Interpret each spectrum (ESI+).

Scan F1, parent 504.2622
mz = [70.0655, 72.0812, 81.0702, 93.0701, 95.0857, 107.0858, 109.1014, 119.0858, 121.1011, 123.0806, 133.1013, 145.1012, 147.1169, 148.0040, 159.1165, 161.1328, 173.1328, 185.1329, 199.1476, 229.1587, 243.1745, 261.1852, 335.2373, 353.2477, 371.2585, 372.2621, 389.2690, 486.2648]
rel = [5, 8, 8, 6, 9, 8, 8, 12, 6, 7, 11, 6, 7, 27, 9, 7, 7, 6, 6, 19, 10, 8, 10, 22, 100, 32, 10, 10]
Ion formula C24H42NO8S+; adduct and structure open. Retention time: 3.5 min.

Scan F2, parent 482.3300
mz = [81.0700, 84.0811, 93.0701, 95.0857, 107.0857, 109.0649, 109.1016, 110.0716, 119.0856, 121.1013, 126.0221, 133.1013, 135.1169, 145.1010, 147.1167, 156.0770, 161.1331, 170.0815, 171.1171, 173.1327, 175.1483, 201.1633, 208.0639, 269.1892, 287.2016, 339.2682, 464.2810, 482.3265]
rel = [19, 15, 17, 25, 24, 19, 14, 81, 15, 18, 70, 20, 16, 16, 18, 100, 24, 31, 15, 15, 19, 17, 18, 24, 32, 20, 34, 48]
Small ions: 173.1327 C13H17+, 171.1171 C13H15+, 161.1331 C12H17+, 147.1167 C11H15+, 145.1010 C11H13+, 135.1169 C10H15+, 133.1013 C10H13+, 121.1013 C9H13+, 119.0856 C9H11+, 109.1016 C8H13+, 107.0857 C8H11+, 95.0857 C7H11+, 93.0701 C7H9+, 84.0811 C5H10N+, 81.0700 C6H9+. Retention time: 3.5 min.

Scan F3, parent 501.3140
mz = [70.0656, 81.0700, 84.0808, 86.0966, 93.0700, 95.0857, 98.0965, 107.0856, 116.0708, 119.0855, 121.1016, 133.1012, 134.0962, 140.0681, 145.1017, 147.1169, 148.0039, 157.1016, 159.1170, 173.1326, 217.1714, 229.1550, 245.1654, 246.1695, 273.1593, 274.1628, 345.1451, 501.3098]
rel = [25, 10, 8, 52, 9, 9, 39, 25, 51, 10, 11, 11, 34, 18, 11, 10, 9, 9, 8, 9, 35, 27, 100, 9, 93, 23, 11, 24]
Small ions: 173.1326 C13H17+, 159.1170 C12H15+, 157.1016 C12H13+, 147.1169 C11H15+, 145.1017 C11H13+, 134.0962 C9H12N+, 133.1012 C10H13+, 121.1016 C9H13+, 119.0855 C9H11+, 116.0708 C5H10NO2+, 107.0856 C8H11+, 98.0965 C6H12N+, 95.0857 C7H11+, 93.0700 C7H9+, 86.0966 C5H12N+, 84.0808 C5H10N+, 81.0700 C6H9+, 70.0656 C4H8N+. Commonly read as 86.0966 (leucine or isoleucine immonium), 70.0656 (proline immonium), though other structures fit. Formula candidates: C29H45N2O3S+ (score 0.16, explains 93%). Retention time: 3.4 min.

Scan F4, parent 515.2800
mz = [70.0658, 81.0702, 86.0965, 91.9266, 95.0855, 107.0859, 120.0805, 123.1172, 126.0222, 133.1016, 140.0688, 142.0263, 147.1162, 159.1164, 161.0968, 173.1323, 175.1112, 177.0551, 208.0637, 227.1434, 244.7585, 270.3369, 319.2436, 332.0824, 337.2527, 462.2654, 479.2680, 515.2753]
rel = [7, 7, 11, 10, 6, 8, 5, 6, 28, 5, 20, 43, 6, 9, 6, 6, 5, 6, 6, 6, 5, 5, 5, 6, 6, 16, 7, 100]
Small ions: 173.1323 C13H17+, 159.1164 C12H15+, 147.1162 C11H15+, 133.1016 C10H13+, 123.1172 C9H15+, 120.0805 C8H10N+, 107.0859 C8H11+, 95.0855 C7H11+, 86.0965 C5H12N+, 81.0702 C6H9+, 70.0658 C4H8N+. Commonly read as 86.0965 (leucine or isoleucine immonium), 70.0658 (proline immonium), though other structures fit. Retention time: 3.5 min.

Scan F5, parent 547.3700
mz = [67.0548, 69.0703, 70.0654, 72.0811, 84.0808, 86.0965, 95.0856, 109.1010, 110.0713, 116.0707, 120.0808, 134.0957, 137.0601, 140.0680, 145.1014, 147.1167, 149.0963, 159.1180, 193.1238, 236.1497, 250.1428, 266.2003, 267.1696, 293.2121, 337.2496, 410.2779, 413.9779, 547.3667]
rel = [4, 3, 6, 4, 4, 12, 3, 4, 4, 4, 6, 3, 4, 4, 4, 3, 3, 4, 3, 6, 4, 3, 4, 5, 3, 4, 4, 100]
Small ions: 159.1180 C12H15+, 147.1167 C11H15+, 145.1014 C11H13+, 120.0808 C8H10N+, 116.0707 C5H10NO2+, 109.1010 C8H13+, 95.0856 C7H11+, 86.0965 C5H12N+, 84.0808 C5H10N+, 72.0811 C4H10N+, 70.0654 C4H8N+, 69.0703 C5H9+, 67.0548 C5H7+. Commonly read as 120.0808 (phenylalanine immonium), 86.0965 (leucine or isoleucine immonium), 84.0808 (lysine or pipecolate immonium), though other structures fit. Retention time: 3.4 min.

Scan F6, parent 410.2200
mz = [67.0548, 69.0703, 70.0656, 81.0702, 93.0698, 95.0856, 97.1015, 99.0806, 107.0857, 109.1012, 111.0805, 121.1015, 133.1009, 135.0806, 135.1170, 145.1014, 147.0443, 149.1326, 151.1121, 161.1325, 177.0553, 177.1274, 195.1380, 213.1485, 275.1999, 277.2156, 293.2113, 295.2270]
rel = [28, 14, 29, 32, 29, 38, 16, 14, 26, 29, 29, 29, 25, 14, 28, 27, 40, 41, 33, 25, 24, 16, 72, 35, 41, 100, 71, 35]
Small ions: 161.1325 C12H17+, 149.1326 C11H17+, 145.1014 C11H13+, 135.1170 C10H15+, 133.1009 C10H13+, 121.1015 C9H13+, 109.1012 C8H13+, 107.0857 C8H11+, 97.1015 C7H13+, 95.0856 C7H11+, 93.0698 C7H9+, 81.0702 C6H9+, 70.0656 C4H8N+, 69.0703 C5H9+, 67.0548 C5H7+. Commonly read as 70.0656 (proline immonium), though other structures fit. Formula candidates: C21H32NO7+ (score 0.15, explains 100%). Retention time: 3.4 min.

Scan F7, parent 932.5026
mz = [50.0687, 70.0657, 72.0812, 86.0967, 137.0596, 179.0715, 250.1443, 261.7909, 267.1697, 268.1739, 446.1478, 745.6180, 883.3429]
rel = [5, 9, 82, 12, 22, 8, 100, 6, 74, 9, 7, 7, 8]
Small ions: 86.0967 C5H12N+, 72.0812 C4H10N+, 70.0657 C4H8N+. Retention time: 3.5 min.

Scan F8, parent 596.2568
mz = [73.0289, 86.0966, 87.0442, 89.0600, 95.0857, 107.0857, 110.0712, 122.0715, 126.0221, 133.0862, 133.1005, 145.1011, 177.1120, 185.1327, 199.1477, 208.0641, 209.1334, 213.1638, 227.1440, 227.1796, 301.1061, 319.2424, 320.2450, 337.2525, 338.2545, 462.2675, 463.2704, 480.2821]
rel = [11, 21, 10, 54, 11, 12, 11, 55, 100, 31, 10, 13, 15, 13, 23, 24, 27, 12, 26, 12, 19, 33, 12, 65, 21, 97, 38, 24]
[M+H]+ of C26H45NO10S2; a weak lead is 3-Sulfocholyltaurine, CC(CCC(=O)NCCS(=O)(=O)O)C1CCC2C3C(O)CC4CC(OS(=O)(=O)O)CCC4(C)C3CC(O)C12C or something close to it. Likely class: Steroids and steroid derivatives. Retention time: 3.4 min.
Chance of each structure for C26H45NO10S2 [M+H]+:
3-Sulfocholyltaurine, CC(CCC(=O)NCCS(=O)(=O)O)C1CCC2C3C(O)CC4CC(OS(=O)(=O)O)CCC4(C)C3CC(O)C12C: 22%
CC(CCC(=O)NCCS(=O)(=O)O)C1CCC2C3C(OS(=O)(=O)O)CC4CC(O)CCC4(C)C3CC(O)C12C: 8%
CC(CCC(=O)NCCS(=O)(=O)O)C1CCC2C3C(OS(=O)(=O)O)C(O)C4CC(O)CCC4(C)C3CCC12C: 3%
something else: 67%
Peaks:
m/z 73.0289 C3H5O2+
m/z 86.0966 C5H12N+
m/z 87.0442 C4H7O2+
m/z 89.0600 C4H9O2+
m/z 95.0857 C7H11+
m/z 107.0857 C8H11+
m/z 126.0221 C2H8NO3S+
m/z 133.0862 C6H13O3+
m/z 133.1005 C10H13+
m/z 145.1011 C11H13+
m/z 177.1120 C8H17O4+
m/z 185.1327 C14H17+
m/z 199.1477 C15H19+
m/z 208.0641 C7H14NO4S+
m/z 209.1334 C16H17+
m/z 213.1638 C16H21+
m/z 227.1440 C16H19O+
m/z 227.1796 C17H23+
m/z 319.2424 C24H31+
m/z 337.2525 C24H33O+
m/z 462.2675 C22H40NO9+

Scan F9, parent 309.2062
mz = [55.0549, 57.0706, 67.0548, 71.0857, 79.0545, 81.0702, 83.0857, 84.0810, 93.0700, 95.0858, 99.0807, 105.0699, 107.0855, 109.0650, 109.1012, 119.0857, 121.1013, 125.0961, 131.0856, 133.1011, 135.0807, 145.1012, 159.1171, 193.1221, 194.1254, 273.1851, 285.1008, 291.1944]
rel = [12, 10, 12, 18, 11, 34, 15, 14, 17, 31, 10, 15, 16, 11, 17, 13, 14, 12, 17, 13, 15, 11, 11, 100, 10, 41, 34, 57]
Losses from the precursor: 2 H2O to 273.1851. Small ions: 159.1171 C12H15+, 145.1012 C11H13+, 133.1011 C10H13+, 131.0856 C10H11+, 121.1013 C9H13+, 119.0857 C9H11+, 109.1012 C8H13+, 107.0855 C8H11+, 105.0699 C8H9+, 95.0858 C7H11+, 93.0700 C7H9+, 84.0810 C5H10N+, 83.0857 C6H11+, 81.0702 C6H9+, 79.0545 C6H7+, 71.0857 C5H11+, 67.0548 C5H7+, 57.0706 C4H9+, 55.0549 C4H7+. Retention time: 3.4 min.

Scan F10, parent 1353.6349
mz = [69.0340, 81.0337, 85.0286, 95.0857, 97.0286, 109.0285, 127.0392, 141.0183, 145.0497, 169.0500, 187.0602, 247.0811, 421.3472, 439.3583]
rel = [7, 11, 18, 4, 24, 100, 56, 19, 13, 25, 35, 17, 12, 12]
Ion formula probably C63H101O31+. Retention time: 3.4 min.
Peaks:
m/z 69.0340 C4H5O+
m/z 81.0337 C5H5O+
m/z 85.0286 C4H5O2+
m/z 95.0857 C7H11+
m/z 97.0286 C5H5O2+
m/z 109.0285 C6H5O2+
m/z 127.0392 C6H7O3+
m/z 141.0183 C6H5O4+
m/z 145.0497 C6H9O4+
m/z 169.0500 C8H9O4+
m/z 187.0602 C8H11O5+
m/z 247.0811 C10H15O7+
m/z 421.3472 C30H45O+
m/z 439.3583 C30H47O2+

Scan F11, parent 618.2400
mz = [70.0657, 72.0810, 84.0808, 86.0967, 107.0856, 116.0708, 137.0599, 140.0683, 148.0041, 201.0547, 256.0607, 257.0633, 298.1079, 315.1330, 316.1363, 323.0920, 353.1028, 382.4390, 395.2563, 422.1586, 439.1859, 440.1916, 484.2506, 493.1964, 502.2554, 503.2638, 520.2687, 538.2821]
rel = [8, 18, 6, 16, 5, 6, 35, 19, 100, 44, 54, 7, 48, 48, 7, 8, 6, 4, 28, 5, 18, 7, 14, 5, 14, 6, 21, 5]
[M+Na]+ of C26H45NO10S2; a weak lead is 3-Sulfocholyltaurine, CC(CCC(=O)NCCS(=O)(=O)O)C1CCC2C3C(O)CC4CC(OS(=O)(=O)O)CCC4(C)C3CC(O)C12C or something close to it. Likely class: Steroids and steroid derivatives. This scan alone may not settle the call. Retention time: 3.5 min.
Chance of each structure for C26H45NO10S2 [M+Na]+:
3-Sulfocholyltaurine, CC(CCC(=O)NCCS(=O)(=O)O)C1CCC2C3C(O)CC4CC(OS(=O)(=O)O)CCC4(C)C3CC(O)C12C: 13%
CC(CCC(=O)NCCS(=O)(=O)O)C1CCC2C3C(OS(=O)(=O)O)CC4CC(O)CCC4(C)C3CC(O)C12C: 8%
CC(CCC(=O)NCCS(=O)(=O)O)C1CCC2C3C(OS(=O)(=O)O)C(O)C4CC(O)CCC4(C)C3CCC12C: 6%
something else: 73%
Peaks:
m/z 70.0657 C4H8N+
m/z 72.0810 C4H10N+
m/z 84.0808 C5H10N+
m/z 86.0967 C5H12N+
m/z 107.0856 C8H11+
m/z 116.0708 C5H10NO2+
m/z 137.0599 C8H9O2+
m/z 140.0683 C5H11NNaO2+
m/z 353.1028 C15H22NaO6S+
m/z 520.2687 C26H43NNaO6S+
m/z 538.2821 C26H45NNaO7S+

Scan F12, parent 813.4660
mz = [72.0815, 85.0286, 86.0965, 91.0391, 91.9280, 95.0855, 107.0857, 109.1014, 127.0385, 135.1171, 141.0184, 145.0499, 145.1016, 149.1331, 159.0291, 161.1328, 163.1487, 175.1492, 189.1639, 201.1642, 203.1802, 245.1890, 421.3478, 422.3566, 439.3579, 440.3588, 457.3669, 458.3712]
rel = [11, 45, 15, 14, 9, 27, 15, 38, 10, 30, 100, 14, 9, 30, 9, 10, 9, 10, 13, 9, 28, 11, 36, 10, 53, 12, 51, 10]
Small ions: 163.1487 C12H19+, 161.1328 C12H17+, 149.1331 C11H17+, 145.1016 C11H13+, 135.1171 C10H15+, 109.1014 C8H13+, 107.0857 C8H11+, 95.0855 C7H11+, 91.0391 C3H7O3+, 86.0965 C5H12N+, 85.0286 C4H5O2+, 72.0815 C4H10N+. Commonly read as 86.0965 (leucine or isoleucine immonium), though other structures fit. Retention time: 3.5 min.

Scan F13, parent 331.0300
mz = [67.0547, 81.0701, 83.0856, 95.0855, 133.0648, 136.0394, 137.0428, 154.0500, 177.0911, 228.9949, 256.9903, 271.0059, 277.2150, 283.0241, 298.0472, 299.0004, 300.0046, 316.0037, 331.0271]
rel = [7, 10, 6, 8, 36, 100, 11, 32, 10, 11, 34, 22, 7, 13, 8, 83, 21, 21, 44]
Small ions: 95.0855 C7H11+, 83.0856 C6H11+, 81.0701 C6H9+, 67.0547 C5H7+. Retention time: 3.4 min.

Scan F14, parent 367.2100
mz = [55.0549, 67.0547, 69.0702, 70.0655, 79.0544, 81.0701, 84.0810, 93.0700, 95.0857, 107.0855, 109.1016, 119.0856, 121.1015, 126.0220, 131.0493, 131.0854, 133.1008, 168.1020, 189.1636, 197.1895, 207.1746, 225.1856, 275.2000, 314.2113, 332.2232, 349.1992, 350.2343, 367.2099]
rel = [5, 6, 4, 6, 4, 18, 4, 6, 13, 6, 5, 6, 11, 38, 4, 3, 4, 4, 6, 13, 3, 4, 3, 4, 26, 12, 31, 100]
Losses from the precursor: H2O to 349.1992. Small ions: 133.1008 C10H13+, 131.0854 C10H11+, 121.1015 C9H13+, 119.0856 C9H11+, 109.1016 C8H13+, 107.0855 C8H11+, 95.0857 C7H11+, 93.0700 C7H9+, 84.0810 C5H10N+, 81.0701 C6H9+, 79.0544 C6H7+, 70.0655 C4H8N+, 69.0702 C5H9+, 67.0547 C5H7+, 55.0549 C4H7+. Commonly read as 70.0655 (proline immonium), though other structures fit. Retention time: 3.5 min.

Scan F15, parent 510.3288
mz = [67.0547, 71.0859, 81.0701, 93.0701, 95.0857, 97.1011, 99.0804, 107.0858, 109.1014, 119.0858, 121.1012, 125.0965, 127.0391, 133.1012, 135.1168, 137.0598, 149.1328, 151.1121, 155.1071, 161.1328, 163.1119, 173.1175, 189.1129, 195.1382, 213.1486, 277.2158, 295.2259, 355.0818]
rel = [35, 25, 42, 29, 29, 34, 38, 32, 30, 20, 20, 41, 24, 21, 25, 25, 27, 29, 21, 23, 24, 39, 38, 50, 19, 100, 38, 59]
C24H48NO10+; most likely C24H44O10 as [M+NH4]+. No structure assigned. Retention time: 3.4 min.
Peaks:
m/z 67.0547 C5H7+
m/z 71.0859 C5H11+
m/z 81.0701 C6H9+
m/z 93.0701 C7H9+
m/z 95.0857 C7H11+
m/z 97.1011 C7H13+
m/z 99.0804 C6H11O+
m/z 107.0858 C8H11+
m/z 109.1014 C8H13+
m/z 119.0858 C9H11+
m/z 121.1012 C9H13+
m/z 125.0965 C8H13O+
m/z 127.0391 C6H7O3+
m/z 133.1012 C10H13+
m/z 135.1168 C10H15+
m/z 137.0598 C8H9O2+
m/z 149.1328 C11H17+
m/z 151.1121 C10H15O+
m/z 155.1071 C9H15O2+
m/z 161.1328 C12H17+
m/z 163.1119 C11H15O+
m/z 173.1175 C9H17O3+
m/z 189.1129 C9H17O4+
m/z 195.1382 C12H19O2+
m/z 213.1486 C12H21O3+
m/z 277.2158 C18H29O2+

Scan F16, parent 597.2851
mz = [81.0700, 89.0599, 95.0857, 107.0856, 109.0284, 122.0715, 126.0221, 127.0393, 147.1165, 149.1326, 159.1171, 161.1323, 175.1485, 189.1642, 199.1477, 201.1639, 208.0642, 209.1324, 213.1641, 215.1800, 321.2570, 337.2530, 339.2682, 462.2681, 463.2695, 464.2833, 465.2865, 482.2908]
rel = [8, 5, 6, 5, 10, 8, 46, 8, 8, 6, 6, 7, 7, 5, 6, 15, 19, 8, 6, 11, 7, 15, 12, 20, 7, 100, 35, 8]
[M+NH4]+ of C26H45NO9S2; a weak lead is Taurochenodeoxycholic acid 3-sulfate, CC(CCC(=O)NCCS(=O)(=O)O)C1CCC2C3C(O)CC4CC(OS(=O)(=O)O)CCC4(C)C3CCC12C or something close to it. Retention time: 3.5 min.
Chance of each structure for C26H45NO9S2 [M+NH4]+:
Taurochenodeoxycholic acid 3-sulfate, CC(CCC(=O)NCCS(=O)(=O)O)C1CCC2C3C(O)CC4CC(OS(=O)(=O)O)CCC4(C)C3CCC12C: 17%
Taurochenodeoxycholic acid 7-sulfate, CC(CCC(=O)NCCS(=O)(=O)O)C1CCC2C3C(OS(=O)(=O)O)CC4CC(O)CCC4(C)C3CCC12C: 4%
something else: 79%
Peaks:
m/z 81.0700 C6H9+
m/z 89.0599 C4H9O2+
m/z 95.0857 C7H11+
m/z 107.0856 C8H11+
m/z 109.0284 C6H5O2+
m/z 126.0221 C2H8NO3S+
m/z 127.0393 C6H7O3+
m/z 147.1165 C11H15+
m/z 149.1326 C11H17+
m/z 159.1171 C12H15+
m/z 161.1323 C12H17+
m/z 175.1485 C13H19+
m/z 189.1642 C14H21+
m/z 199.1477 C15H19+
m/z 201.1639 C15H21+
m/z 208.0642 C7H14NO4S+
m/z 213.1641 C16H21+
m/z 215.1800 C16H23+
m/z 339.2682 C24H35O+
m/z 464.2833 C22H42NO9+

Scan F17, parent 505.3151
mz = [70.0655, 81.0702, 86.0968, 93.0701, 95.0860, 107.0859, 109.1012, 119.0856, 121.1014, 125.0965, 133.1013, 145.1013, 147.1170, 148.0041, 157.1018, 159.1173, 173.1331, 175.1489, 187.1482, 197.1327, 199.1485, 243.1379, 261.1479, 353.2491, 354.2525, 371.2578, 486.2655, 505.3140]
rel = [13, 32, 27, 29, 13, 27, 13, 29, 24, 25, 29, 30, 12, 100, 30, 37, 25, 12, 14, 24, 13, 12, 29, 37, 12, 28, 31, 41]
Small ions: 173.1331 C13H17+, 159.1173 C12H15+, 157.1018 C12H13+, 147.1170 C11H15+, 145.1013 C11H13+, 133.1013 C10H13+, 121.1014 C9H13+, 119.0856 C9H11+, 109.1012 C8H13+, 107.0859 C8H11+, 95.0860 C7H11+, 93.0701 C7H9+, 86.0968 C5H12N+, 81.0702 C6H9+, 70.0655 C4H8N+. Commonly read as 86.0968 (leucine or isoleucine immonium), though other structures fit. Retention time: 3.5 min.

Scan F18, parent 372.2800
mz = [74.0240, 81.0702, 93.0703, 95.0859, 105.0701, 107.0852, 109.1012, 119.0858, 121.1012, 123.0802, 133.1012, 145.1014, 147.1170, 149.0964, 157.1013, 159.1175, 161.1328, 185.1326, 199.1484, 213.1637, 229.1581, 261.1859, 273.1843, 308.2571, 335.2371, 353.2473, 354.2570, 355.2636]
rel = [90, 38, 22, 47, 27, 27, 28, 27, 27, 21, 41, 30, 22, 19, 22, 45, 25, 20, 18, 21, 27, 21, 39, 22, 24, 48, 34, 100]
Small ions: 161.1328 C12H17+, 159.1175 C12H15+, 157.1013 C12H13+, 147.1170 C11H15+, 145.1014 C11H13+, 133.1012 C10H13+, 121.1012 C9H13+, 119.0858 C9H11+, 109.1012 C8H13+, 107.0852 C8H11+, 105.0701 C8H9+, 95.0859 C7H11+, 93.0703 C7H9+, 81.0702 C6H9+, 74.0240 C2H4NO2+. Retention time: 3.5 min.

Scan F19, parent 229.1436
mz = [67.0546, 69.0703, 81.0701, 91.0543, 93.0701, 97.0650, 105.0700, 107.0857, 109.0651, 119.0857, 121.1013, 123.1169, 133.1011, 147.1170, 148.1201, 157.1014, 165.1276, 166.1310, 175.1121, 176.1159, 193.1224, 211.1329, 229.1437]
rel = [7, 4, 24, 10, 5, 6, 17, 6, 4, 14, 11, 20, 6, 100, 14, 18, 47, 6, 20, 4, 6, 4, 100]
Likely the lipid FA 12:2;O2 (C12H20O4, [M+H]+). Retention time: 3.5 min.
Peaks:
m/z 67.0546 C5H7+
m/z 69.0703 C5H9+
m/z 81.0701 C6H9+
m/z 91.0543 C7H7+
m/z 93.0701 C7H9+
m/z 97.0650 C6H9O+
m/z 105.0700 C8H9+
m/z 107.0857 C8H11+
m/z 109.0651 C7H9O+
m/z 119.0857 C9H11+
m/z 121.1013 C9H13+
m/z 123.1169 C9H15+
m/z 133.1011 C10H13+
m/z 147.1170 C11H15+
m/z 157.1014 C12H13+
m/z 165.1276 C11H17O+
m/z 175.1121 C12H15O+
m/z 193.1224 C12H17O2+
m/z 211.1329 C12H19O3+
m/z 229.1437 C12H21O4+ (precursor)

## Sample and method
Source: Mus musculus
MS platform: Q Exactive
Preparation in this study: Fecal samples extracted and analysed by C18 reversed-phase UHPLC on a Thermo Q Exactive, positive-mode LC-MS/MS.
Sample: treatment: sleep disruption; method: C18 RP UHPLC, Q Exactive, positive mode; latitude and longitude as deposited: 42.06 N, 87.67 W; material: feces; medium: regular chow diet; strain: C57BL/6N; time: day 4 of sleep disruption
Study: ONR MouseStudy
Keywords: Sleep Disruption
